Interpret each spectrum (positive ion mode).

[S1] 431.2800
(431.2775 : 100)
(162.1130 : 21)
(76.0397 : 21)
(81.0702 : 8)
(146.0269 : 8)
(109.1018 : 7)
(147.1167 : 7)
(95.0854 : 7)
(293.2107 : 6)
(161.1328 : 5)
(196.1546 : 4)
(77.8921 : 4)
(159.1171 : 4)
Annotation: Tentative composition C26H39O5+. A better scan would help confirm this. Observed at 4.3 min.

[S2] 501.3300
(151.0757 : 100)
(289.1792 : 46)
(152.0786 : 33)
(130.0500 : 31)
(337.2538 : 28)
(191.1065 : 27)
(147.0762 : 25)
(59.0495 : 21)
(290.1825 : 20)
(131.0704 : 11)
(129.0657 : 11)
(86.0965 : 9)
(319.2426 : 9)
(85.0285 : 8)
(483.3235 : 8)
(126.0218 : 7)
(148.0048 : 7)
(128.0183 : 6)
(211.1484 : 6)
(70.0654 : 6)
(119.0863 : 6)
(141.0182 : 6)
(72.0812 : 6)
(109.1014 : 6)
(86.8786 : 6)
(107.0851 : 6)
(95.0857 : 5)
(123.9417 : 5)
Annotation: Tentatively Gln-CA, CC(CCC(=O)NC(CCC(N)=O)C(=O)O)C1CCC2C3C(O)CC4CC(O)CCC4(C)C3CC(O)C12C or a related isomer (C29H48N2O7, [M+H-2H2O]+). A better scan would help confirm this. Confidence 0.64. Observed at 4.3 min.
Possible structures for C29H48N2O7 [M+H-2H2O]+ (probability): Gln-CA, CC(CCC(=O)NC(CCC(N)=O)C(=O)O)C1CCC2C3C(O)CC4CC(O)CCC4(C)C3CC(O)C12C (0.37) | other (0.63)

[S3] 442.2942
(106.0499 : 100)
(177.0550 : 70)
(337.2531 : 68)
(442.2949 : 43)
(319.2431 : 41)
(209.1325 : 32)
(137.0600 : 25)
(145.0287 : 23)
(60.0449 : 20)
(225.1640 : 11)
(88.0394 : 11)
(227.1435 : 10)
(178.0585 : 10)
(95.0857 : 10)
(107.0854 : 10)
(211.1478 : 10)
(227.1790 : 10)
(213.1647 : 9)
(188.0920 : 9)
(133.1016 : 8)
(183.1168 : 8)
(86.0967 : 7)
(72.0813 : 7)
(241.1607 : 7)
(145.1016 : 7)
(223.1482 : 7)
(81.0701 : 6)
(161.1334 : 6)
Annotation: Fragment formulas: 337.2531 C24H33O+, 319.2431 C24H31+, 209.1325 C16H17+, 177.0550 C10H9O3+, 137.0600 C8H9O2+, 106.0499 C3H8NO3+. Ion C27H40NO4+, likely [M+H-2H2O]+ of C27H43NO6; structure open. Confidence 0.70. Observed at 4.3 min.

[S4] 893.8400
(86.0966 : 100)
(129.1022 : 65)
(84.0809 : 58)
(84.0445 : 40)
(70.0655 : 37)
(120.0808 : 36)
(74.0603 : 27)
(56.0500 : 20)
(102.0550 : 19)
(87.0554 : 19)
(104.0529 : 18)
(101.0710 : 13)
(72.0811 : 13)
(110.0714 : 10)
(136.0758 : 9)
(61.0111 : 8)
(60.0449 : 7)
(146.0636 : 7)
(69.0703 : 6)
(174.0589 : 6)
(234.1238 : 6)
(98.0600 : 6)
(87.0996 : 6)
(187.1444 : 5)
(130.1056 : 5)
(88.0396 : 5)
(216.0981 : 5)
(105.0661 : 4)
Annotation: By mass alone: 129.1022 C6H13N2O+, 86.0966 C5H12N+, 84.0809 C5H10N+. Commonly read as 86.0966 (leucine or isoleucine immonium), 84.0809 (lysine or pipecolate immonium), though other structures fit. No formula scored well. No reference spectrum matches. Observed at 4.3 min.

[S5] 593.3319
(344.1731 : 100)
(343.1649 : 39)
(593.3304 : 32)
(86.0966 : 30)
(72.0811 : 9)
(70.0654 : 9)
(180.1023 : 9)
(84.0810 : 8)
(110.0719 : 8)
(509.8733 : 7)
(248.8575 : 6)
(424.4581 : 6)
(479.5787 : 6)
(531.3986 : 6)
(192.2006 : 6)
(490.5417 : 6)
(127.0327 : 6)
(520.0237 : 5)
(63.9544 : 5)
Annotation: Ion C33H45N4O6+, likely [M+H]+ of C33H44N4O6; structure open. A better scan would help confirm this. Confidence 0.73. Observed at 4.3 min.
Possible structures for C33H44N4O6 [M+H]+ (probability): Urobilinogen, CCC1=C(C)C(Cc2[nH]c(Cc3[nH]c(CC4NC(=O)C(C)=C4CC)c(C)c3CCC(=O)O)c(CCC(=O)O)c2C)NC1=O (0.41) | CCC=C(C)C(Cc1[nH]c(C=C2N=C(CC3NC(=O)C(C)=C3CC)C(C)=C2CCC(=O)O)c(CCC(=O)O)c1C)NC=O (0.07) | other (0.52)

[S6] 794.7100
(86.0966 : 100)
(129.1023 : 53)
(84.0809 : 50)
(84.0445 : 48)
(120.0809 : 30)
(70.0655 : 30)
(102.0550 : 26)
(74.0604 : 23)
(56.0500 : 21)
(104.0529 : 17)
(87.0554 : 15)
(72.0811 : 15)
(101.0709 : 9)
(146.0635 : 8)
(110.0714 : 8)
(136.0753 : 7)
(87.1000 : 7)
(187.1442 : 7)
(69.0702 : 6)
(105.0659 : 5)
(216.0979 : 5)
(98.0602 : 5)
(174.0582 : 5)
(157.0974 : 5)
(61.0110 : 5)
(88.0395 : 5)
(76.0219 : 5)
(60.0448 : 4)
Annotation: By mass alone: 129.1023 C6H13N2O+, 86.0966 C5H12N+, 84.0809 C5H10N+. Commonly read as 86.0966 (leucine or isoleucine immonium), 84.0809 (lysine or pipecolate immonium), though other structures fit. No formula scored well. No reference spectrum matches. Observed at 4.3 min.

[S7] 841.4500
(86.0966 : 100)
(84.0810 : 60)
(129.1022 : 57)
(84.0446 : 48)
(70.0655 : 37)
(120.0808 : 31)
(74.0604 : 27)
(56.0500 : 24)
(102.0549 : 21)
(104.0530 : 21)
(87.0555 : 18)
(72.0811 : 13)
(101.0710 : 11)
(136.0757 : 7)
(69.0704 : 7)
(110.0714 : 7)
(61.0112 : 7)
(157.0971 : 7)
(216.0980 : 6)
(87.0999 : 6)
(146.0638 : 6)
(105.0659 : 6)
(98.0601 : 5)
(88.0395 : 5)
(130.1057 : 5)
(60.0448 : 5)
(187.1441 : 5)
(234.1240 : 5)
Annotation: By mass alone: 129.1022 C6H13N2O+, 86.0966 C5H12N+, 84.0810 C5H10N+. Commonly read as 86.0966 (leucine or isoleucine immonium), 84.0810 (lysine or pipecolate immonium), though other structures fit. No formula scored well. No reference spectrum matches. Observed at 4.3 min.

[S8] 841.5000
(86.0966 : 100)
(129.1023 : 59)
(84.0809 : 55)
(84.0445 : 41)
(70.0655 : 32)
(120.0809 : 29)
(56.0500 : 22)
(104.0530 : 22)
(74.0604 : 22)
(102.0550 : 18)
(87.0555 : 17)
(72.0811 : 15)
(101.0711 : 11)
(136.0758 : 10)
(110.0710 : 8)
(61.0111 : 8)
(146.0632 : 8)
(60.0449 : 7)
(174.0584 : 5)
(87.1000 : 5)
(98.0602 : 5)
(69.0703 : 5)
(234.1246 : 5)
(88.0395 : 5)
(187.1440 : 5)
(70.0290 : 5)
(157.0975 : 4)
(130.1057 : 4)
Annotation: By mass alone: 129.1023 C6H13N2O+, 86.0966 C5H12N+, 84.0809 C5H10N+. Commonly read as 86.0966 (leucine or isoleucine immonium), 84.0809 (lysine or pipecolate immonium), though other structures fit. No formula scored well. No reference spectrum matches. Observed at 4.3 min.

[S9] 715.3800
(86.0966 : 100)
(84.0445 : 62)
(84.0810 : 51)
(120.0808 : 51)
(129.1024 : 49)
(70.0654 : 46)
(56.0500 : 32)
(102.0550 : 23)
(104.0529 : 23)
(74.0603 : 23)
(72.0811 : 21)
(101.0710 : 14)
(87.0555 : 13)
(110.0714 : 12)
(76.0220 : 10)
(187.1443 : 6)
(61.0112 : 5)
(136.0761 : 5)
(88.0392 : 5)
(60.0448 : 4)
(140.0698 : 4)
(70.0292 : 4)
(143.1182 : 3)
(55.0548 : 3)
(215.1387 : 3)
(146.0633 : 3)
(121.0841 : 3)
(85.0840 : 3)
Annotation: By mass alone: 86.0966 C5H12N+, 84.0810 C5H10N+, 84.0445 C4H6NO+. Commonly read as 86.0966 (leucine or isoleucine immonium), 84.0810 (lysine or pipecolate immonium), 84.0445 (glutamate or glutamine fragment), though other structures fit. No formula scored well. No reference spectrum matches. Observed at 4.3 min.

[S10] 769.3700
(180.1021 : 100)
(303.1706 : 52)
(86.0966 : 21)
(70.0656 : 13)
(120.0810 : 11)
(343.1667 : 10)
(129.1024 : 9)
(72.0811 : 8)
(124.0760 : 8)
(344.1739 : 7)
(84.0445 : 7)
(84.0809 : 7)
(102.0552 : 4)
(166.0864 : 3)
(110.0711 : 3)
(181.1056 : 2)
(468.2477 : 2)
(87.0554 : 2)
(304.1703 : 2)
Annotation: By mass alone: 120.0810 C8H10N+, 86.0966 C5H12N+, 70.0656 C4H8N+. Commonly read as 86.0966 (leucine or isoleucine immonium), though other structures fit. No formula scored well. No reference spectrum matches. Observed at 4.4 min.

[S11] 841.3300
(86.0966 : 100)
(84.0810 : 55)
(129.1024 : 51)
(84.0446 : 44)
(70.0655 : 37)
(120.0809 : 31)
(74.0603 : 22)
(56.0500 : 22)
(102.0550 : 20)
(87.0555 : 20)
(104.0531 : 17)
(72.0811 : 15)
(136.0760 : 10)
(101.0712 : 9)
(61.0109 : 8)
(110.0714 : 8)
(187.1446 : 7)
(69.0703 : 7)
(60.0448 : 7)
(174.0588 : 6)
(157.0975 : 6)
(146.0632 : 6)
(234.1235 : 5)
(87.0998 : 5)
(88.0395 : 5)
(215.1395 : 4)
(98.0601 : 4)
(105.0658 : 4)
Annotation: By mass alone: 129.1024 C6H13N2O+, 86.0966 C5H12N+, 84.0810 C5H10N+. Commonly read as 86.0966 (leucine or isoleucine immonium), 84.0810 (lysine or pipecolate immonium), though other structures fit. No formula scored well. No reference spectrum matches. Observed at 4.4 min.

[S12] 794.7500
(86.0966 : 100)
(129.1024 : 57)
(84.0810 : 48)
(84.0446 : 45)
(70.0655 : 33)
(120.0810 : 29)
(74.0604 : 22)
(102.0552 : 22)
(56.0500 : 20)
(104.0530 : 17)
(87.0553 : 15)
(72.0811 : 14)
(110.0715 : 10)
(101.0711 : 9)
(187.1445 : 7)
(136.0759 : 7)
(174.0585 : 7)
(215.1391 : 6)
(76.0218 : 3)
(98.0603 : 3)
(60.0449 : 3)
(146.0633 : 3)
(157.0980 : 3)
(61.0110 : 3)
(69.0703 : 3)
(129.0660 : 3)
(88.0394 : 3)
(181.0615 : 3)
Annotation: By mass alone: 129.1024 C6H13N2O+, 86.0966 C5H12N+, 84.0810 C5H10N+. Commonly read as 86.0966 (leucine or isoleucine immonium), 84.0810 (lysine or pipecolate immonium), though other structures fit. No formula scored well. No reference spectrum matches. Observed at 4.4 min.

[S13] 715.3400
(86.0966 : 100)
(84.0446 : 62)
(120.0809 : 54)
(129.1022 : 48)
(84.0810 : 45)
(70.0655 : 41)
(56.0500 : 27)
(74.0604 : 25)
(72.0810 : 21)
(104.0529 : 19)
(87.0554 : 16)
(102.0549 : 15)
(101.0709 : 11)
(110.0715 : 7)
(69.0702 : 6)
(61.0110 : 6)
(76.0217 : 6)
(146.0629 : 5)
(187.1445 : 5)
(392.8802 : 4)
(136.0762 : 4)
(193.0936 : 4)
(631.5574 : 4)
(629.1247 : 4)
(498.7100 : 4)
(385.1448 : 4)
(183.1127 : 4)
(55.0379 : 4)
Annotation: By mass alone: 120.0809 C8H10N+, 86.0966 C5H12N+, 84.0446 C4H6NO+. Commonly read as 120.0809 (phenylalanine immonium), 86.0966 (leucine or isoleucine immonium), 84.0446 (glutamate or glutamine fragment), though other structures fit. No formula scored well. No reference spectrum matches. Observed at 4.4 min.

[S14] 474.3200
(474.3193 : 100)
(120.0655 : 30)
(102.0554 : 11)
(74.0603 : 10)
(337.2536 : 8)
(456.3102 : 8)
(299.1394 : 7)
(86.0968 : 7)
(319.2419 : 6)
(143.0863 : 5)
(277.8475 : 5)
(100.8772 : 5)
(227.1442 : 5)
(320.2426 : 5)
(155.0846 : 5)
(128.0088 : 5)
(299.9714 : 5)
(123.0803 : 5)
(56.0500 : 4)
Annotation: Losses from the precursor: H2O to 456.3102. Tentatively Thr-CA, CC(O)C(NC(=O)CCC(C)C1CCC2C3C(O)CC4CC(O)CCC4(C)C3CC(O)C12C)C(=O)O or a related isomer (C28H47NO7, [M+H-2H2O]+). A better scan would help confirm this. Confidence 0.66. Observed at 4.4 min.
Possible structures for C28H47NO7 [M+H-2H2O]+ (probability): Thr-CA, CC(O)C(NC(=O)CCC(C)C1CCC2C3C(O)CC4CC(O)CCC4(C)C3CC(O)C12C)C(=O)O (0.36) | other (0.64)

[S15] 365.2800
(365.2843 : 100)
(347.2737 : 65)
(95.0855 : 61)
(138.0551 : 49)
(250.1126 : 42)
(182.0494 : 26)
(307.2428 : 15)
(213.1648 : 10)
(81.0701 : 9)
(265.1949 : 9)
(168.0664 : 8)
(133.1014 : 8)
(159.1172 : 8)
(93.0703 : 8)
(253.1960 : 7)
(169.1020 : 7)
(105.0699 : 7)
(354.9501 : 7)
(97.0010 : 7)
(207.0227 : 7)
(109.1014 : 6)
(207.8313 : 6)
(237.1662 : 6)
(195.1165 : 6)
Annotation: By mass alone: 138.0551 C7H8NO2+, 95.0855 C7H11+, 81.0701 C6H9+. No formula scored well. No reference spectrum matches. Observed at 4.4 min.

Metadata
Organism: Mus musculus
Acquired on: Q Exactive
Study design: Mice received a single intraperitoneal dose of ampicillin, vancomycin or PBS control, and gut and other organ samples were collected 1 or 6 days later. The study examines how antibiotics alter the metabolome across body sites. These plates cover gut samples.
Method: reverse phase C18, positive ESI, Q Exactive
Extract: methanol-water (1:1)
Material: jejunum
Data set: ABX 3D Mouse Plates 1-16
Repository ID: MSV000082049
